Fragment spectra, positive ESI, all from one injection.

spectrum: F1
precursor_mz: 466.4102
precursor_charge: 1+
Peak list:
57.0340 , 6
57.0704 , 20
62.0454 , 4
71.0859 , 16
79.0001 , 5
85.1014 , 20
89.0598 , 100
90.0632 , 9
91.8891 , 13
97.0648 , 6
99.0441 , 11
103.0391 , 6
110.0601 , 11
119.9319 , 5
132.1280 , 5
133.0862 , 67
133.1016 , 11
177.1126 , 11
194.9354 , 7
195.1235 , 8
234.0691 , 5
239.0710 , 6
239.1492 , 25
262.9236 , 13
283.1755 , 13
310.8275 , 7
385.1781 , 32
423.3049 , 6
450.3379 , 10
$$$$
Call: Tentative composition C25H56NO6+. A better scan would help confirm this. Estimated probability 0.73. Retention 377 s.
Fragment ions: m/z 57.0340 C3H5O+ | m/z 57.0704 C4H9+ | m/z 71.0859 C5H11+ | m/z 85.1014 C6H13+ | m/z 97.0648 C6H9O+ | m/z 99.0441 C5H7O2+ | m/z 103.0391 C4H7O3+ | m/z 133.1016 C10H13+ | m/z 195.1235 C8H19O5+ | m/z 239.1492 C10H23O6+
Candidates for C25H52O6 [M+NH4]+, with the chance of each: CCCCCCCCCCCCCCCOCCOCCOCCOCCOCCO, p=0.17 | CCCCCCCCOCCOCCOCCOCCOCCOCCCCCCC, p=0.07 | not listed, p=0.76

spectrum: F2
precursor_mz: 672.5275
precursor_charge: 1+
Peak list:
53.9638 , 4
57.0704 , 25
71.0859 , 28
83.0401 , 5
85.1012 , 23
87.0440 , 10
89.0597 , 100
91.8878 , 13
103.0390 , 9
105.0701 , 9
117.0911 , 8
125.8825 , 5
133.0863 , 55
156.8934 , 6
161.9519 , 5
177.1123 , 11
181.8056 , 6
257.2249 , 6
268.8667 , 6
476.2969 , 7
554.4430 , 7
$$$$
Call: [M+NH4]+ of C34H70O11; a weak lead is CCCCCCCCCCCCCCOCCOCCOCCOCCOCCOCCOCCOCCOCCOCCO or something close to it. Estimated probability 0.57. Retention 378 s.
Fragment ions: m/z 57.0704 C4H9+ | m/z 71.0859 C5H11+ | m/z 85.1012 C6H13+ | m/z 87.0440 C4H7O2+ | m/z 89.0597 C4H9O2+ | m/z 103.0390 C4H7O3+ | m/z 105.0701 C8H9+ | m/z 117.0911 C6H13O2+ | m/z 133.0863 C6H13O3+ | m/z 177.1123 C8H17O4+ | m/z 554.4430 C32H60NO6+ loss of C2H14O5
Candidates for C34H70O11 [M+NH4]+, with the chance of each: CCCCCCCCCCCCCCOCCOCCOCCOCCOCCOCCOCCOCCOCCOCCO, p=0.57 | not listed, p=0.43

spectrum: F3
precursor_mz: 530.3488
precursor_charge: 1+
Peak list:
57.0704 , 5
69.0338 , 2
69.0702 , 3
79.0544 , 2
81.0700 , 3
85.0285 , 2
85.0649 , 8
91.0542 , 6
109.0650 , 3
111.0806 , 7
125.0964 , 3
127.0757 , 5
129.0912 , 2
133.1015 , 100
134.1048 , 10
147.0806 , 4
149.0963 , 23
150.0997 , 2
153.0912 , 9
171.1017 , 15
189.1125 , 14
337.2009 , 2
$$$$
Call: C31H48NO6+; most likely C31H44O6 as [M+NH4]+. No structure assigned. Class: Benzene and substituted derivatives. Estimated probability 0.89. Retention 378 s.
Fragment ions: m/z 57.0704 C4H9+ | m/z 85.0649 C5H9O+ | m/z 91.0542 C7H7+ | m/z 111.0806 C7H11O+ | m/z 127.0757 C7H11O2+ | m/z 133.1015 C10H13+ | m/z 147.0806 C10H11O+ | m/z 149.0963 C10H13O+ | m/z 153.0912 C9H13O2+ | m/z 171.1017 C9H15O3+ | m/z 189.1125 C9H17O4+

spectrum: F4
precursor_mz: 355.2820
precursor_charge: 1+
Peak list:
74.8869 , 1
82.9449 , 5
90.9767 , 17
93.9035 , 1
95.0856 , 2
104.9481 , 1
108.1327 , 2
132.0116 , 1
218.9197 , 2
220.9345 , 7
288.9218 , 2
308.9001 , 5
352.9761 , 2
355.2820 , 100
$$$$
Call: Composition C19H40NaO4+; not identified further. This ion alone may not settle the call. Retention 380 s.

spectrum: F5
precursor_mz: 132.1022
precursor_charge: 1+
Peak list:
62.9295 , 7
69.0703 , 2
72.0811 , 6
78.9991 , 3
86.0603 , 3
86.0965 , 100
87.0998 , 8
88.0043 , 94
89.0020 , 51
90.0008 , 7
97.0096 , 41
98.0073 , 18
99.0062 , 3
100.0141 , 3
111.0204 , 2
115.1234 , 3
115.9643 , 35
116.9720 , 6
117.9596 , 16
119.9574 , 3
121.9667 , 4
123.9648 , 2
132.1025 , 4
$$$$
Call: [M+H]+ of C6H13NO2; a weak lead is Leucine, CC(C)CC(N)C(=O)O or something close to it. Some main peaks are unassigned, so the spectrum may be mixed. Retention 381 s.

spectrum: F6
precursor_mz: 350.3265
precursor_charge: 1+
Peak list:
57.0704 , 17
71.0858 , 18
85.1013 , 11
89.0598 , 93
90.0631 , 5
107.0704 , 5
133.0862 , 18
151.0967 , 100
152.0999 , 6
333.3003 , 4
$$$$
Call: [M+NH4]+ of C19H40O4; a weak lead is 2-[2-(2-tridecoxyethoxy)ethoxy]ethanol, CCCCCCCCCCCCCOCCOCCOCCO or something close to it. Estimated probability 0.59. Retention 381 s.
Fragment ions: m/z 57.0704 C4H9+ | m/z 71.0858 C5H11+ | m/z 85.1013 C6H13+ | m/z 107.0704 C4H11O3+ | m/z 151.0967 C6H15O4+ loss of C13H29N
Candidates for C19H40O4 [M+NH4]+, with the chance of each: 2-[2-(2-tridecoxyethoxy)ethoxy]ethanol, CCCCCCCCCCCCCOCCOCCOCCO, p=0.59 | 2-[2-[2-(11-methyldodecoxy)ethoxy]ethoxy]ethanol, CC(C)CCCCCCCCCCOCCOCCOCCO, p=0.07 | not listed, p=0.34

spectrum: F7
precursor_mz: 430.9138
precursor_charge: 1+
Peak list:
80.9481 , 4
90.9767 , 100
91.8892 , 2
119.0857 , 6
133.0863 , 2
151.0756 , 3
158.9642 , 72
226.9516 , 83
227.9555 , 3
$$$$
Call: Likely salt cluster ion: C6H6O12Na7+. Estimated probability 0.84. Retention 382 s.

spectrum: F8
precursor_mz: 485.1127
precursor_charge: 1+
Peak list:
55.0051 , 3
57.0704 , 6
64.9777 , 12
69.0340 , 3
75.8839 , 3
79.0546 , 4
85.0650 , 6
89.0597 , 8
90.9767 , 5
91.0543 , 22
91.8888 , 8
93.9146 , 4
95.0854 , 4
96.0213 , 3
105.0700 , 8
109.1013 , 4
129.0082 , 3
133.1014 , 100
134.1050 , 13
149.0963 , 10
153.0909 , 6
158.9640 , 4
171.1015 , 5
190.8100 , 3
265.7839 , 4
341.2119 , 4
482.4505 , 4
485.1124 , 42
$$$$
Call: Tentative composition C23H21F3N2NaO3S+. This ion alone may not settle the call. Estimated probability 0.78. Retention 384 s.
Fragment ions: m/z 57.0704 C4H9+ | m/z 85.0650 C5H9O+ | m/z 91.0543 C7H7+ | m/z 95.0854 C7H11+ | m/z 105.0700 C8H9+ | m/z 109.1013 C8H13+ | m/z 133.1014 C10H13+ | m/z 149.0963 C10H13O+ | m/z 153.0909 C9H13O2+ | m/z 171.1015 C9H15O3+ | m/z 485.1124 C23H21F3N2NaO3S+ (precursor)

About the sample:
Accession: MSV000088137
